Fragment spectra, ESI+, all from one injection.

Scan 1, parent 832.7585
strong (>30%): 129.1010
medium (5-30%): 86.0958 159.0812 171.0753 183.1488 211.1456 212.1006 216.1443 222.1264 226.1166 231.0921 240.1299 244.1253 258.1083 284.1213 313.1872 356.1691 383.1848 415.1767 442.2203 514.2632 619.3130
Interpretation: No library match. Formula: undetermined. Fragments with one fitting formula: 86.0958 C5H12N+. Elutes at 3.7 min.

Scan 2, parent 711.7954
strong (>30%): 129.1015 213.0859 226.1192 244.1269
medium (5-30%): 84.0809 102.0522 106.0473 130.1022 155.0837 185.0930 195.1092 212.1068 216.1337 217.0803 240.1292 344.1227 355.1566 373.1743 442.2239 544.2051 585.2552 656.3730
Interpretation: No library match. Formula: undetermined. Fragments with one fitting formula: 84.0809 C5H10N+. Elutes at 3.7 min.

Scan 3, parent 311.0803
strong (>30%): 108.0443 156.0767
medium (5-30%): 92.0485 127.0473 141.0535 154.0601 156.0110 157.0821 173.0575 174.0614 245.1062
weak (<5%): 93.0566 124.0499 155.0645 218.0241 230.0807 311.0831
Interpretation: Likely Sulfadimethoxine, COc1cc(NS(=O)(=O)c2ccc(N)cc2)nc(OC)n1 (C12H14N4O4S, [M+H]+). Elutes at 4.3 min.
Possible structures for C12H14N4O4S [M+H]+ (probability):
- Sulfadimethoxine, COc1cc(NS(=O)(=O)c2ccc(N)cc2)nc(OC)n1: 0.75
- Sulfadoxine, COc1ncnc(NS(=O)(=O)c2ccc(N)cc2)c1OC: 0.08
- sulphamoprine, COc1cc(OC)nc(NS(=O)(=O)c2ccc(N)cc2)n1: 0.07
- other: 0.10
Assigned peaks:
- 92.0485 = C6H6N+ (*c1ccc(N)cc1)
- 108.0443 = C6H6NO+
- 141.0535 = C7H9O3+
- 154.0601 = C6H8N3O2+ (*Nc1cc(OC)nc(OC)n1)
- 156.0110 = C6H6NO2S+ (*S(=O)(=O)c1ccc(N)cc1)
- 156.0767 = C6H10N3O2+ (*Nc1cc(OC)nc(OC)n1)
- 173.0575 = C9H7N3O+•
- 311.0831 = C12H15N4O4S+ (precursor)

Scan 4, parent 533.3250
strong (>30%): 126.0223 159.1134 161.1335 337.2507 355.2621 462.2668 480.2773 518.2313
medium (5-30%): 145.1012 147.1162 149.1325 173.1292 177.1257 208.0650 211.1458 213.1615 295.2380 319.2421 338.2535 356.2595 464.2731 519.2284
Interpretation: Likely formula C26H45NO7S ([M+NH4]+, ion C26H49N2O7S+). Likely class: Steroids and steroid derivatives. Elutes at 4.3 min.
Possible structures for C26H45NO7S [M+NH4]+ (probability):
- taurohyocholic acid, CC(CCC(=O)NCCS(=O)(=O)O)C1CCC2C3C(O)C(O)C4CC(O)CCC4(C)C3CCC12C: 0.27
- CC(CCC(=O)NCCS(=O)(=O)O)C1CCC2C3(O)CCC4CC(O)CCC4(C)C3CC(O)C12C: 0.05
- CC(CCC(=O)NCCS(=O)(=O)O)C1CCC2(O)C3C(O)CC4CC(O)CCC4(C)C3CCC12C: 0.04
- other: 0.64
Assigned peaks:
- 126.0223 = C2H8NO3S+
- 145.1012 = C11H13+
- 147.1162 = C11H15+
- 149.1325 = C11H17+
- 159.1134 = C7H15N2O2+
- 295.2380 = C17H31N2O2+
- 355.2621 = C24H35O2+
- 356.2595 = C20H38NO2S+
- 462.2668 = C26H40NO4S+ (loss of H9NO3)
- 480.2773 = C26H42NO5S+ (loss of 2 H2O + NH3)

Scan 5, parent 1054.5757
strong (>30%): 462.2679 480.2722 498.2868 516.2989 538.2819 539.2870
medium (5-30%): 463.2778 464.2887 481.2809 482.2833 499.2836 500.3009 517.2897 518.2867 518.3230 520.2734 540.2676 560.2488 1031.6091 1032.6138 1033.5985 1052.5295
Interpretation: Ion formula C52H90N2NaO14S2+; adduct and structure open. The selected precursor is its M+1 isotope peak. Elutes at 4.6 min.

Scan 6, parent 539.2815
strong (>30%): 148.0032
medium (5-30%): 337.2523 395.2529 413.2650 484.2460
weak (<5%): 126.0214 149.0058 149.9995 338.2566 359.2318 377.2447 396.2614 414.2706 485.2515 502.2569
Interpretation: Likely Taurocholic acid, CC(CCC(=O)NCCS(=O)(=O)O)C1CCC2C3C(O)CC4CC(O)CCC4(C)C3CC(O)C12C or a close isomer (C26H45NO7S, [M+Na]+). The selected precursor is its M+1 isotope peak. Elutes at 4.7 min.

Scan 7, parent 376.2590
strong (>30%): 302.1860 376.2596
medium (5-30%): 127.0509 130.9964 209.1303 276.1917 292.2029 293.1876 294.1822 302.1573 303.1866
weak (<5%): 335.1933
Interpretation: [M+H]+ of C21H33N3O3; best candidate, uncertain: CC(C)(C)C(=O)Nc1cc(NC(=O)C(C)(C)C)cc(NC(=O)C(C)(C)C)c1. This scan alone may not settle the call. Elutes at 5.8 min.
Possible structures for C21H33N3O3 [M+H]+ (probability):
- CC(C)(C)C(=O)Nc1cc(NC(=O)C(C)(C)C)cc(NC(=O)C(C)(C)C)c1: 0.62
- N-[3,5-bis(2-methylbutanoylamino)phenyl]-2-methylbutanamide, CCC(C)C(=O)Nc1cc(NC(=O)C(C)CC)cc(NC(=O)C(C)CC)c1: 0.04
- other: 0.34
Assigned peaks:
- 127.0509 = C5H7N2O2+
- 292.2029 = C18H28O3+•
- 293.1876 = C19H23N3+•
- 302.1860 = C17H24N3O2+ (loss of C4H10O)
- 376.2596 = C21H34N3O3+ (precursor)

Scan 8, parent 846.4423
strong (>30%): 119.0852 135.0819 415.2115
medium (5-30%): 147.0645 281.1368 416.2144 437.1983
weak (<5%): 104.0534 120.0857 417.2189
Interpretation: Ion formula probably C48H64NO12+. This ion alone may not settle the call. Elutes at 6.0 min.
Assigned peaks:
- 119.0852 = C9H11+
- 147.0645 = C6H11O4+
- 281.1368 = C15H21O5+
- 415.2115 = C24H31O6+
- 437.1983 = C29H27NO3+•

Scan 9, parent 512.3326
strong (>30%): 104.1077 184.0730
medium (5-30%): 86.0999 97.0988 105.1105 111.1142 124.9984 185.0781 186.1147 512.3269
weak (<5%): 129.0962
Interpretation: A weak lead: LPC 16:0;O, C24H50NO8P, [M+H]+. This scan alone may not settle the call. Elutes at 6.2 min.
Assigned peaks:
- 104.1077 = C5H14NO+

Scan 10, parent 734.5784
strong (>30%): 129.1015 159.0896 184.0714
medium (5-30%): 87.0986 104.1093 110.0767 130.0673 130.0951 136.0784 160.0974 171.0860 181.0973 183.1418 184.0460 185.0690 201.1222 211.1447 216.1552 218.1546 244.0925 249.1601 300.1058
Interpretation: Ion formula probably C39H81N3O7P+. Elutes at 6.3 min.
Assigned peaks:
- 129.1015 = C6H13N2O+
- 160.0974 = C7H14NO3+
- 181.0973 = C9H13N2O2+
- 185.0690 = C4H14N2O4P+
- 201.1222 = C9H17N2O3+
- 211.1447 = C9H24O3P+

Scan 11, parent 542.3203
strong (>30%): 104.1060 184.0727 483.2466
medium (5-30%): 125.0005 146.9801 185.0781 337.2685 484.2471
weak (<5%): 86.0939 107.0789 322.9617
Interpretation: Ion formula probably C26H50NNaO7P+. Likely class: Glycerophospholipids. Elutes at 6.4 min.
Assigned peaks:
- 104.1060 = C5H14NO+
- 483.2466 = C23H41NaO7P+ (loss of C3H9N)

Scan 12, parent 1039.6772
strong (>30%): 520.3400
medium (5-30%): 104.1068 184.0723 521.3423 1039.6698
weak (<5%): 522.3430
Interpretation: Ion formula probably C52H101N2O14P2+. Some main peaks are unassigned, so the spectrum may be mixed. Elutes at 6.4 min.

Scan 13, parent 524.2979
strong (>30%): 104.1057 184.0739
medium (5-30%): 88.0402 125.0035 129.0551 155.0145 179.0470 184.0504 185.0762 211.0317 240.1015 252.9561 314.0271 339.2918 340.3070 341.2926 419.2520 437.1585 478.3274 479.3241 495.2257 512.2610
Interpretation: Ion formula C24H47NO9P+; adduct and structure open. Elutes at 6.7 min.

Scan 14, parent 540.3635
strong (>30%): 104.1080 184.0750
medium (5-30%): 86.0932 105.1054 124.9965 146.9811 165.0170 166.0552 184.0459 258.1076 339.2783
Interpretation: Ion formula probably C26H55NO8P+. This scan alone may not settle the call. Elutes at 6.8 min.
Assigned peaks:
- 165.0170 = C8H5O4+

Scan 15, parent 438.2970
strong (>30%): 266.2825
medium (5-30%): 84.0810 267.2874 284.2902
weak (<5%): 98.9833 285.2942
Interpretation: Ion formula C21H45NO6P+; adduct and structure open. Elutes at 6.8 min.

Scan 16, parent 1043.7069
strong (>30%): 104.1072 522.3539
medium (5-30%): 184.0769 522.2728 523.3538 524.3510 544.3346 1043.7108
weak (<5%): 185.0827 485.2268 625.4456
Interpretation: Ion formula C52H105N2O14P2+; adduct and structure open. Some main peaks are unassigned, so the spectrum may be mixed. Elutes at 6.8 min.

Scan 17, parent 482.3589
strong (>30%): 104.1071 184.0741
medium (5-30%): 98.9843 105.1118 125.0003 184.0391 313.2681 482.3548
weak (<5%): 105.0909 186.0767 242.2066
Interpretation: Ion formula C24H53NO6P+; adduct and structure open. This ion alone may not settle the call. Elutes at 6.9 min.

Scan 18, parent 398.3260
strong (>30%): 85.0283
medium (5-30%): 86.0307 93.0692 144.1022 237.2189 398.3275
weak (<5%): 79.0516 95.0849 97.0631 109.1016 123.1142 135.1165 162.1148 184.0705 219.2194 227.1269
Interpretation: Ion formula C23H44NO4+; adduct and structure open. Likely class: Fatty Acyls. Elutes at 7.0 min.
Assigned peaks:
- 85.0283 = C4H5O2+
- 93.0692 = C7H9+
- 144.1022 = C7H14NO2+
- 398.3275 = C23H44NO4+ (precursor)

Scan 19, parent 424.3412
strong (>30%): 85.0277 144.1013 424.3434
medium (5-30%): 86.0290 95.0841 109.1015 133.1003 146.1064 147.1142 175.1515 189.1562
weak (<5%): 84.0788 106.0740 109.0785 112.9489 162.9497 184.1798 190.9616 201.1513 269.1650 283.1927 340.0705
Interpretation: Ion formula C25H46NO4+; adduct and structure open. Likely class: Fatty Acyls. This scan alone may not settle the call. Elutes at 7.2 min.
Assigned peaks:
- 85.0277 = C4H5O2+
- 109.1015 = C8H13+
- 133.1003 = C10H13+
- 144.1013 = C7H14NO2+
- 424.3434 = C25H46NO4+ (precursor)

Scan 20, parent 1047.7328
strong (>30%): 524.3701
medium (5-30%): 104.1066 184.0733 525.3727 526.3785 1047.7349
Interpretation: Ion formula C52H109N2O14P2+; adduct and structure open. Some main peaks are unassigned, so the spectrum may be mixed. Elutes at 7.4 min.

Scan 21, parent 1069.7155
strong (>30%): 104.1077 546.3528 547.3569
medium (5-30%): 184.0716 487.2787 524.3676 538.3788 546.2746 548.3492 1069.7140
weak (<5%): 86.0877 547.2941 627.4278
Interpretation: Ion formula probably C52H108N2NaO14P2+. This ion alone may not settle the call. Some main peaks are unassigned, so the spectrum may be mixed. Elutes at 7.4 min.

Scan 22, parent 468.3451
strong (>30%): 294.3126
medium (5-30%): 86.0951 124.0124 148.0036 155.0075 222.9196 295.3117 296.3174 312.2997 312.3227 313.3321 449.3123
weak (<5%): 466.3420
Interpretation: Ion formula C23H51NO6P+; adduct and structure open. This scan alone may not settle the call. Elutes at 7.4 min.

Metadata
Species: Mus musculus
MS platform: maXis
Preparation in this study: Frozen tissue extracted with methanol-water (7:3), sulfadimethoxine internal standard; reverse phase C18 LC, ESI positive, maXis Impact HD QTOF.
This injection: health: healthy; method: C18 reverse phase, ESI positive, maXis Impact HD; background: antibiotic treated (ampicillin, vancomycin, neomycin, metronidazole); treatment: gavage of phenylalanocholic, leucocholic and tyrosocholic acid mix; extract: methanol-water (7:3); material: esophagus
Dataset: Antibiotic Mice All Tissue
Repository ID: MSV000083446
